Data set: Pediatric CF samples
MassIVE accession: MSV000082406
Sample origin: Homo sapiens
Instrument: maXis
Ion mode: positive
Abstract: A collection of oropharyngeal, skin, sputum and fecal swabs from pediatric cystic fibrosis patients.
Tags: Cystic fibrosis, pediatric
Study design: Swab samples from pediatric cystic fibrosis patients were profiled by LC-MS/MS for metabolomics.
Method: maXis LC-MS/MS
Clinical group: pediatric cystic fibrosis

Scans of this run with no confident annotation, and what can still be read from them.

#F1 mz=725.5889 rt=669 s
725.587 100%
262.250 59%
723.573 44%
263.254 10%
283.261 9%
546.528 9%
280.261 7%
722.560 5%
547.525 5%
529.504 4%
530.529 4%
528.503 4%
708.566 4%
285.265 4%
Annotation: Tentative composition C41H82NaO8+. This ion alone may not settle the call.

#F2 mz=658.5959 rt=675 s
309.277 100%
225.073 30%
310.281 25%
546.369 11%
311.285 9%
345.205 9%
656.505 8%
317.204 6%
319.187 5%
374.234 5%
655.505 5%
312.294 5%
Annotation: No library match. Ranked ion formulas (unconfirmed): C39H80NO6+, score 0.14.

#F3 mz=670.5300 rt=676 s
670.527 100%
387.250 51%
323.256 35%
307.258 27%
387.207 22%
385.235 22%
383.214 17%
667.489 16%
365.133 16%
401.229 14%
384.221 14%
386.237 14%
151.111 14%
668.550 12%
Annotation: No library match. Formula: undetermined.

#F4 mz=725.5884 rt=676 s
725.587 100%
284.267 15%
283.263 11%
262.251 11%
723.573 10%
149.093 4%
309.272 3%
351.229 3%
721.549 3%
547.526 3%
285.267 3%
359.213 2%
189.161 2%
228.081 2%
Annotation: Tentative composition C41H82NaO8+. This ion alone may not settle the call.

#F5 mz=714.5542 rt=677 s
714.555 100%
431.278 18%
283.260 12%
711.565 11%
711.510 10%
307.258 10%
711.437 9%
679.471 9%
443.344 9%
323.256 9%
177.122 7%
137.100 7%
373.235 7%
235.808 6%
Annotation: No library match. Formula: undetermined.

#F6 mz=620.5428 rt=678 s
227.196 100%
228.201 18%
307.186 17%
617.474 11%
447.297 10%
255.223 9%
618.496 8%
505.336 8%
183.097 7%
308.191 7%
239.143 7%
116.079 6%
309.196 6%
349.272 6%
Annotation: Tentative composition C35H74NO7+. This scan alone may not settle the call. Some main peaks are unassigned, so the spectrum may be mixed.

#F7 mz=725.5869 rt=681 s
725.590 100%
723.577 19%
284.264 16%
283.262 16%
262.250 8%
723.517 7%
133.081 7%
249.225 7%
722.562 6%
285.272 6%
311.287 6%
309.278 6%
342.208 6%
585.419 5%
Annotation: Tentative composition C41H82NaO8+. This ion alone may not settle the call.

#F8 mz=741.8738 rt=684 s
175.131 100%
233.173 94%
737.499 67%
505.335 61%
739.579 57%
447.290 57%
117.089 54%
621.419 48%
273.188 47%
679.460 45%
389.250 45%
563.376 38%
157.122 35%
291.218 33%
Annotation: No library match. Formula: undetermined.
